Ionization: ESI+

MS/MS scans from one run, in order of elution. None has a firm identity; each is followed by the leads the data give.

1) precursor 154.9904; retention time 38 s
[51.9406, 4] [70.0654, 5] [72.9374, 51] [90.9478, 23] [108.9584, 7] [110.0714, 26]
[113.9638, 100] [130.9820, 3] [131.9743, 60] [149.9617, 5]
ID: Likely inorganic or metal-containing ion.

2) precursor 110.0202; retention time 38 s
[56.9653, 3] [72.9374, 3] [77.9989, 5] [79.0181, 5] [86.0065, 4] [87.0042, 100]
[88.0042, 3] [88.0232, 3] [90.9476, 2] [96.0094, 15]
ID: Probably not a sample metabolite as such: magnesium adduct ion, MgC2H4N3O+.

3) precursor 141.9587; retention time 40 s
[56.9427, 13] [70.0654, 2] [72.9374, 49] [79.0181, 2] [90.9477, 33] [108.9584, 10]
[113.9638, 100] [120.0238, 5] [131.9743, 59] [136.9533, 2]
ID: Likely inorganic or metal-containing ion.

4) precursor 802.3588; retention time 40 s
[70.0655, 30] [C4H8N+] [84.0446, 9] [C4H6NO+] [86.0966, 100] [C5H12N+] [101.0711, 10] [C4H9N2O+] [183.1493, 16] [C10H19N2O+] [185.0921, 21] [C8H13N2O3+]
[196.0607, 13] [C9H10NO4+] [213.0870, 29] [C9H13N2O4+] [326.1725, 12] [454.2294, 9]
ID: Likely formula C32H51N9O15 ([M+H]+, ion C32H52N9O15+).
Chance of each structure for C32H51N9O15 [M+H]+: CCC(C)C(NC(=O)C1CCCN1C(=O)C(N)CC(=O)O)C(=O)NC(CCC(N)=O)C(=O)NC(CC(N)=O)C(=O)NC(C(=O)NC(CC(=O)O)C(=O)O)C(C)O (in silico): 0.17; none of these: 0.83

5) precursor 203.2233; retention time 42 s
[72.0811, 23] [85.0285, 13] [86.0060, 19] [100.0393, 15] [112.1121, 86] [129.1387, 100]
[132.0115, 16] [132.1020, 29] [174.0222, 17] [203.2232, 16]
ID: C10H26N4, seen as [M+H]+; assigned to Spermine, NCCCNCCCCNCCCN. Some main peaks are unassigned, so the spectrum may be mixed.

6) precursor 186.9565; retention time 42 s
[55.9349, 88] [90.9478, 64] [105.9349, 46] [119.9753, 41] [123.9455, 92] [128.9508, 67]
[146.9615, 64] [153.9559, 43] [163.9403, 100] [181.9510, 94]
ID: Likely inorganic or metal-containing ion.

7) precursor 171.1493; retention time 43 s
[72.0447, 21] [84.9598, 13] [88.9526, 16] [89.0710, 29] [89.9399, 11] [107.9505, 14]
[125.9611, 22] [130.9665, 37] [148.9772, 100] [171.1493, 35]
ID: Ion formula probably C9H19N2O+. Some main peaks are unassigned, so the spectrum may be mixed.

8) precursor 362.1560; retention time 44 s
[70.0655, 54] [C4H8N+] [74.0605, 25] [C3H8NO+] [84.0811, 26] [C5H10N+] [86.0966, 100] [C5H12N+] [88.0395, 25] [C3H6NO2+] [129.1025, 24] [C6H13N2O+]
[132.1019, 37] [C6H14NO2+] [185.0560, 55] [C7H9N2O4+ loss of C7H15NO4] [203.0669, 36] [C7H11N2O5+ loss of C7H13NO3] [231.0615, 32] [C8H11N2O6+ loss of C6H13NO2]
ID: Likely formula C14H23N3O8 ([M+H]+, ion C14H24N3O8+).
Chance of each structure for C14H23N3O8 [M+H]+: Asp-Asp-Ile, CCC(C)C(NC(=O)C(CC(=O)O)NC(=O)C(N)CC(=O)O)C(=O)O: 0.15; Asp-Asp-Leu, CC(C)CC(NC(=O)C(CC(=O)O)NC(=O)C(N)CC(=O)O)C(=O)O: 0.14; none of these: 0.71

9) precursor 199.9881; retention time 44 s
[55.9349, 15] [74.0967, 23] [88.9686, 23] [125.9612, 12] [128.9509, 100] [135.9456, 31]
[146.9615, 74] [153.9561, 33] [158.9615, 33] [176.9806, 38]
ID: Likely inorganic or metal-containing ion.

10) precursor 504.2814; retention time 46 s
[70.0655, 87] [C4H8N+] [84.0810, 19] [C5H10N+] [86.0967, 49] [C5H12N+] [98.0600, 33] [C5H8NO+] [126.0552, 47] [C6H8NO2+] [129.1026, 26] [C6H13N2O+]
[195.1131, 25] [C10H15N2O2+] [213.1236, 100] [C10H17N2O3+] [310.1756, 80] [C15H24N3O4+ loss of C10H14N2O2] [504.2803, 26] [precursor]
ID: Likely O=C(O)C1CCCN1C(=O)C1CCCN1C(=O)C1CCCN1C(=O)C1CCCN1C(=O)C1CCCN1 or a close isomer (C25H37N5O6, [M+H]+).
Chance of each structure for C25H37N5O6 [M+H]+: O=C(O)C1CCCN1C(=O)C1CCCN1C(=O)C1CCCN1C(=O)C1CCCN1C(=O)C1CCCN1: 0.76; none of these: 0.24

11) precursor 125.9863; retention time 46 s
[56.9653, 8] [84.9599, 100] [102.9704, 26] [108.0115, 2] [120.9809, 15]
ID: Probably not a sample metabolite as such: calcium adduct ion, CaC3H4NO2+.

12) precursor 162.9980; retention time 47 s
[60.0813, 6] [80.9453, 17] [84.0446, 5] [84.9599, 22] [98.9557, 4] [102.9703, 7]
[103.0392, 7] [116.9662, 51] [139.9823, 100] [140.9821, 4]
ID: Likely inorganic or metal-containing ion. A better scan would help confirm this.

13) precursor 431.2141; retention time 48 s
[60.0449, 11] [C2H6NO+] [70.0655, 100] [C4H8N+] [72.0813, 23] [C4H10N+] [84.0810, 34] [C5H10N+] [86.0965, 77] [C5H12N+] [110.0714, 47] [C5H8N3+]
[129.1024, 31] [C6H13N2O+] [136.0622, 11] [185.0924, 23] [C8H13N2O3+] [227.0795, 73] [C10H13NO5+•]
ID: Ion formula probably C18H31N4O8+. This spectrum alone may not be enough to confirm it.
Chance of each structure for C18H30N4O8 [M+H]+: CC(C)C(N)C(=O)N1CCCC1C(=O)NC(CO)C(=O)NC(CCC(=O)O)C(=O)O (in silico): 0.11; none of these: 0.89

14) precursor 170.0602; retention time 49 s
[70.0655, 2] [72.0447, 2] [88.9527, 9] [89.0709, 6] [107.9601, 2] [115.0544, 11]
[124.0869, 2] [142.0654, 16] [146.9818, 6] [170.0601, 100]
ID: Tentatively Indoleacrylic acid, O=C(O)C=Cc1c[nH]c2ccccc12 (C11H9NO2, [M+H-H2O]+).

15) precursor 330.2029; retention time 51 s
[70.0655, 100] [C4H8N+] [72.0811, 25] [C4H10N+] [84.0810, 23] [C5H10N+] [86.0965, 43] [C5H12N+] [116.0707, 12] [C5H10NO2+] [120.0807, 18] [C8H10N+]
[129.1022, 23] [C6H13N2O+] [211.1445, 14] [C11H19N2O2+ loss of C4H9NO3] [217.1185, 79] [C9H17N2O4+ loss of C6H11NO] [261.0540, 22]
ID: Tentatively Ile-Pro-Thr, CCC(C)C(N)C(=O)N1CCCC1C(=O)NC(C(=O)O)C(C)O or a related isomer (C15H27N3O5, [M+H]+).
Chance of each structure for C15H27N3O5 [M+H]+: Ile-Pro-Thr, CCC(C)C(N)C(=O)N1CCCC1C(=O)NC(C(=O)O)C(C)O: 0.58; Leu-Pro-Thr, CC(C)CC(N)C(=O)N1CCCC1C(=O)NC(C(=O)O)C(C)O: 0.12; none of these: 0.30

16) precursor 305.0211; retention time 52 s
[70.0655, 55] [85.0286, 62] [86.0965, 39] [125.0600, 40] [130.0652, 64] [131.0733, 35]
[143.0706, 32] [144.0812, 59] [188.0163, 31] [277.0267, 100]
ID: Probably not a sample metabolite as such: iron adduct ion, FeC12H13N2O4+. A better scan would help confirm this.

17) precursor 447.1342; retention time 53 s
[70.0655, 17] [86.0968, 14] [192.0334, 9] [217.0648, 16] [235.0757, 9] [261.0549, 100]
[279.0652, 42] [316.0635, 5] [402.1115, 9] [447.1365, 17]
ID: Tentative formulas, best first: C20H23N4O6S+, score 0.51. Top candidate: [M+H]+ of C20H22N4O6S. Assuming C20H23N4O6S+: fragments: 402.1115 C19H20N3O5S+, 316.0635 C16H14NO4S+, 192.0334 C6H10NO4S+, 86.0968 C5H12N+, 70.0655 C4H8N+. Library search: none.

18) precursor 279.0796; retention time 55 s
[70.0655, 12] [C4H8N+] [86.0060, 20] [C3H4NS+ loss of C10H11NO3] [86.0965, 7] [132.0115, 91] [C4H6NO2S+ loss of C9H9NO] [134.0603, 15] [C8H8NO+ loss of C5H7NO2S] [146.0272, 11] [C5H8NO2S+ loss of C8H7NO]
[148.0432, 10] [C5H10NO2S+ loss of C8H5NO] [148.0758, 100] [C9H10NO+ loss of C4H5NO2S] [190.0322, 33] [C10H8NOS+ loss of C3H7NO2] [192.0480, 11] [C10H10NOS+ loss of C3H5NO2]
ID: Tentatively O=C(O)C1CSC(Cc2c[nH]c3ccc(O)cc23)N1 (C13H14N2O3S, [M+H]+).
Chance of each structure for C13H14N2O3S [M+H]+: O=C(O)C1CSC(Cc2c[nH]c3ccc(O)cc23)N1: 0.66; none of these: 0.34

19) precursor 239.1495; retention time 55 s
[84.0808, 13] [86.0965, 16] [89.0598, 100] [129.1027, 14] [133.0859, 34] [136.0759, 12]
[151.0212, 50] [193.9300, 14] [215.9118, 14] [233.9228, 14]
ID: Fragments with one fitting formula: 136.0759 C8H10NO+, 129.1027 C6H13N2O+, 89.0598 C4H9O2+, 86.0965 C5H12N+, 84.0808 C5H10N+. No formula scored well. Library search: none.

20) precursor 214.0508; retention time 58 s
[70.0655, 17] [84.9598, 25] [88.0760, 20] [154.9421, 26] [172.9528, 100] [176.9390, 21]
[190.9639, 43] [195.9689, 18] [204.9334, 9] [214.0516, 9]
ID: Composition C7H13NNaO3S+; not identified further. This ion alone may not settle the call. Some main peaks are unassigned, so the spectrum may be mixed.

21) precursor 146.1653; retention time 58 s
[72.0812, 100] [C4H10N+ loss of C3H10N2] [75.0920, 9] [C3H11N2+ loss of C4H9N] [84.0810, 25] [86.0966, 19] [C5H12N+ loss of C2H8N2] [112.1122, 28] [118.0652, 23]
[122.0193, 11] [124.0151, 12] [129.1387, 16] [C7H17N2+ loss of NH3] [146.1654, 15] [precursor]
ID: Likely spermidine, NCCCCNCCCN (C7H19N3, [M+H]+). A better scan would help confirm this.
Chance of each structure for C7H19N3 [M+H]+: spermidine, NCCCCNCCCN: 0.81; none of these: 0.19

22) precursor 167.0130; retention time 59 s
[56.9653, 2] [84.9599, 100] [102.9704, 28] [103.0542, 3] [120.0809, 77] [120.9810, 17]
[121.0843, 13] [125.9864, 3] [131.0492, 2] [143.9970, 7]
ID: Probably not a sample metabolite as such: calcium adduct ion, CaC5H7N2O2+.

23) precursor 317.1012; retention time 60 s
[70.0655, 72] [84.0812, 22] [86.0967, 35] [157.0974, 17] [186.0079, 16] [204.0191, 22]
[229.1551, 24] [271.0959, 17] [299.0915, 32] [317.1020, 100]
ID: Precursor loses H2O to 299.0915, CH2O2 to 271.0959. Fragments with one fitting formula: 157.0974 C7H13N2O2+, 86.0967 C5H12N+, 84.0812 C5H10N+, 70.0655 C4H8N+. Tentative formulas, best first: C12H18ClN4O4+, score 0.20. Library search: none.

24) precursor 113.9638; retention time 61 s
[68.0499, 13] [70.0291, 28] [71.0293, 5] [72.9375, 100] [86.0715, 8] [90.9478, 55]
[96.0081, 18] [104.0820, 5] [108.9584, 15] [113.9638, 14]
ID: Probably not a sample metabolite as such: iron adduct ion, FeC2H4NO+.

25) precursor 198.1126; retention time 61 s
[74.0968, 26] [C4H12N+ loss of C6H4O3] [86.0602, 95] [C4H8NO+ loss of C6H8O2] [114.0552, 77] [C5H8NO2+ loss of C5H8O] [125.0029, 36] [142.0501, 61] [C6H8NO3+ loss of C4H8] [152.0710, 31] [C8H10NO2+ loss of C2H6O]
[152.1073, 75] [C9H14NO+ loss of CH2O2] [170.1177, 25] [C9H16NO2+ loss of CO] [174.9856, 100] [198.1129, 15] [precursor]
ID: Ion formula probably C10H16NO3+.

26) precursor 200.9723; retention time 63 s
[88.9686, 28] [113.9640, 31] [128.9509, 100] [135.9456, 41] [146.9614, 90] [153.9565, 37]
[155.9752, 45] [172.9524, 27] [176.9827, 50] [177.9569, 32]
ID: Probably not a sample metabolite as such: iron adduct ion, FeC5H7NO4+. A better scan would help confirm this.

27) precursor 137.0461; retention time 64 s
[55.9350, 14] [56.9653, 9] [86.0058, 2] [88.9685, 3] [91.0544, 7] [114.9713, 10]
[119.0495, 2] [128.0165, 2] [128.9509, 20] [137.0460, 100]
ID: Ion formula probably C5H5N4O+. Possibly formed in the source.

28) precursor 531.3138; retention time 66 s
[70.0656, 43] [C4H8N+] [72.0812, 14] [C4H10N+] [84.0449, 9] [C4H6NO+] [84.0811, 46] [C5H10N+] [86.0967, 33] [C5H12N+] [112.0509, 29] [C4H6N3O+]
[129.1025, 100] [C6H13N2O+] [136.0622, 13] [C5H6N5+] [143.1185, 9] [C7H15N2O+] [152.0562, 11]
ID: Likely formula C23H42N6O8 ([M+H]+, ion C23H43N6O8+).

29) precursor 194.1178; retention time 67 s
[58.0657, 18] [C3H8N+ loss of C8H8O2] [89.0599, 2] [107.0492, 3] [C7H7O+ loss of C4H9NO] [135.0442, 54] [C8H7O2+ loss of C3H9N] [136.0479, 2] [149.0122, 2]
[170.9148, 2] [170.9736, 2] [188.9249, 9] [194.1178, 100] [precursor]
ID: Tentatively (4-carboxyphenyl)methyl-trimethylazanium, C[N+](C)(C)Cc1ccc(C(=O)O)cc1 (C11H16NO2, [M]+).
Chance of each structure for C11H16NO2 [M]+: (4-carboxyphenyl)methyl-trimethylazanium, C[N+](C)(C)Cc1ccc(C(=O)O)cc1: 0.56; (3-carboxyphenyl)methyl-trimethylazanium, C[N+](C)(C)Cc1cccc(C(=O)O)c1: 0.06; none of these: 0.38

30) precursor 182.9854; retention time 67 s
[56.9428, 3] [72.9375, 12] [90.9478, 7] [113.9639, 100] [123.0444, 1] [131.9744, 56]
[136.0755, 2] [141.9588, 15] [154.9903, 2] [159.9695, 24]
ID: Likely inorganic or metal-containing ion.
